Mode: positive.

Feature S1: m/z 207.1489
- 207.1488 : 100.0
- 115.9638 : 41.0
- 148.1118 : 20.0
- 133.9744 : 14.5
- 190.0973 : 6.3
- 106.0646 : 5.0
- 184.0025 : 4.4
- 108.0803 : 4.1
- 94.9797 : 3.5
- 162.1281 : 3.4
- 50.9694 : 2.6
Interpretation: Tentative composition C12H19N2O+. Retention 702 s.

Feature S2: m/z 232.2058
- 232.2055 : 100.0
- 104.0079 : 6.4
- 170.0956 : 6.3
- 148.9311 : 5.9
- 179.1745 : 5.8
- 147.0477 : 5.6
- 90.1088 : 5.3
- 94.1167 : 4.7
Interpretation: Composition C16H26N+; not identified further. A better scan would help confirm this. Retention 689 s.

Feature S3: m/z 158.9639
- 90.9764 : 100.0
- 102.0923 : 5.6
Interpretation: Likely salt cluster ion: C2H2O4Na3+. (p = 0.97). Retention 690 s.

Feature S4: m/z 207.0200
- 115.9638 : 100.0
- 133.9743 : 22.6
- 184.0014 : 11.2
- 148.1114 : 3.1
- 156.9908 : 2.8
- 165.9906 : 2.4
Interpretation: Likely inorganic or metal-containing ion. A better scan would help confirm this. (p = 0.78). Retention 668 s.

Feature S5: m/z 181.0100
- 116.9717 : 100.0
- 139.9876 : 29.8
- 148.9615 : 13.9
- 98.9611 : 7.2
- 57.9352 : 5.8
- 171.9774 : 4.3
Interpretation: Likely inorganic or metal-containing ion. (p = 0.80). Retention 676 s.

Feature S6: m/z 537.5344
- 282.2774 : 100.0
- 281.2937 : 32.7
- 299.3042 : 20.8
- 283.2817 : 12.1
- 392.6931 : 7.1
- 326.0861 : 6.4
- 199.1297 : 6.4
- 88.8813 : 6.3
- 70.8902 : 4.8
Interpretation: Composition C34H69N2O2+; not identified further. Retention 680 s.

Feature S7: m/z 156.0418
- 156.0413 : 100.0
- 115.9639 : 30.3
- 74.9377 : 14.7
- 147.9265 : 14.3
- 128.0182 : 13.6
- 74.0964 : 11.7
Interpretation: Likely inorganic or metal-containing ion. A better scan would help confirm this. (p = 0.78). Retention 663 s.

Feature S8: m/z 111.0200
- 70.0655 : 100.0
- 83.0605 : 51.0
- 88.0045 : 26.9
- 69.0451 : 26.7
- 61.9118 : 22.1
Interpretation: Not annotated. Retention 693 s.

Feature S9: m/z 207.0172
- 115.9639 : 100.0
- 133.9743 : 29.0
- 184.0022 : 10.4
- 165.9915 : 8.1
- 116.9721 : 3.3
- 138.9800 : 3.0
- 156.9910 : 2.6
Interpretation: Likely inorganic or metal-containing ion. (p = 0.80). Retention 692 s.

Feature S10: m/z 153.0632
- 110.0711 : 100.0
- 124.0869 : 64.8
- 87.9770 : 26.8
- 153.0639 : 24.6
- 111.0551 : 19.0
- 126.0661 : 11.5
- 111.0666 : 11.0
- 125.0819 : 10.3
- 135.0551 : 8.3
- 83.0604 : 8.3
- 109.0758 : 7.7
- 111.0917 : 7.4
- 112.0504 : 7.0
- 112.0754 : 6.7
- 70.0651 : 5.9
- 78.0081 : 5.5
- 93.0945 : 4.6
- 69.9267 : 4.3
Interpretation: Fragments with one fitting formula: 112.0504 C4H6N3O+, 111.0666 C4H7N4+, 111.0551 C5H7N2O+, 83.0604 C4H7N2+, 70.0651 C4H8N+. Retention 704 s.

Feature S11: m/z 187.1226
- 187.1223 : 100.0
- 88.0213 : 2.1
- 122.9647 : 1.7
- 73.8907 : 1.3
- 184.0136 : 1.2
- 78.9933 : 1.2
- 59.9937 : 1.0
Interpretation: Tentative composition C12H15N2+. This ion alone may not settle the call. Retention 702 s.

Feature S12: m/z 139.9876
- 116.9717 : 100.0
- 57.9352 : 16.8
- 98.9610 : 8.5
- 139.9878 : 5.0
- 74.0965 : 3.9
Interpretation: Likely inorganic or metal-containing ion. (p = 0.80). Retention 666 s.

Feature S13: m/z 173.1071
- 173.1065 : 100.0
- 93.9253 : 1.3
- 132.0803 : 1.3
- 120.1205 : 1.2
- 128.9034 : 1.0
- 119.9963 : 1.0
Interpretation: Composition C11H13N2+; not identified further. A better scan would help confirm this. Retention 698 s.

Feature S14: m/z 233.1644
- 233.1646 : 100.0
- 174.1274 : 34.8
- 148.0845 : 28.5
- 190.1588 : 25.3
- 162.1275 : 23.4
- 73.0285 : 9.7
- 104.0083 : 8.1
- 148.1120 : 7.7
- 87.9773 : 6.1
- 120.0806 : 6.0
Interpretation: Ion C14H21N2O+, likely [M+H]+ of C14H20N2O; structure open. (p = 0.71). Retention 703 s.
Peaks: 120.0806 C8H10N+ (loss of C6H11NO); 148.1120 C10H14N+ (loss of C4H7NO); 162.1275 C11H16N+ (loss of C3H5NO); 174.1274 C12H16N+ (loss of C2H5NO); 190.1588 C13H20N+ (loss of HNCO); 233.1646 C14H21N2O+ precursor

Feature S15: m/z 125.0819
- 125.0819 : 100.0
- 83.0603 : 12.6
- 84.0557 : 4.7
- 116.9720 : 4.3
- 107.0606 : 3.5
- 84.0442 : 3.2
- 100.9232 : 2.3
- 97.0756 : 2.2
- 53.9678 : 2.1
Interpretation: Tentative composition C5H9N4+. Retention 674 s.

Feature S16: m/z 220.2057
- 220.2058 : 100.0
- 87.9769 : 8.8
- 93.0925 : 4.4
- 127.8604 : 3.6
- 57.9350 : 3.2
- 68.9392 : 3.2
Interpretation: Tentative composition C15H26N+. Retention 661 s.

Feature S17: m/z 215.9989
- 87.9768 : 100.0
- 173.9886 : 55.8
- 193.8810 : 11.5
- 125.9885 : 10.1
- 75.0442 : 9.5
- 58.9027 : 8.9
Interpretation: Mass differences fit C2H2O to 173.9886. Retention 661 s.

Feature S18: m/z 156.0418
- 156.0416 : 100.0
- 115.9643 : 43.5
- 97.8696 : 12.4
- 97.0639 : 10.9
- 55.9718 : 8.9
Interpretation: Likely inorganic or metal-containing ion. A better scan would help confirm this. (p = 0.78). Retention 697 s.

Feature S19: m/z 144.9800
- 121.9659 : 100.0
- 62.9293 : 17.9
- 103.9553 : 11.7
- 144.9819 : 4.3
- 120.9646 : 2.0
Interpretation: Likely inorganic or metal-containing ion. A better scan would help confirm this. (p = 0.78). Retention 675 s.

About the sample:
Source: Rattus
Mass spectrometer: Q Exactive
Preparation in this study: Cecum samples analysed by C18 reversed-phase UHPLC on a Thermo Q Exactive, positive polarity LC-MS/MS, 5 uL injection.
Run details: material: cecum; method: C18 reversed-phase UHPLC, Q Exactive, positive mode
Data set: SEED - Rat Cecum
MassIVE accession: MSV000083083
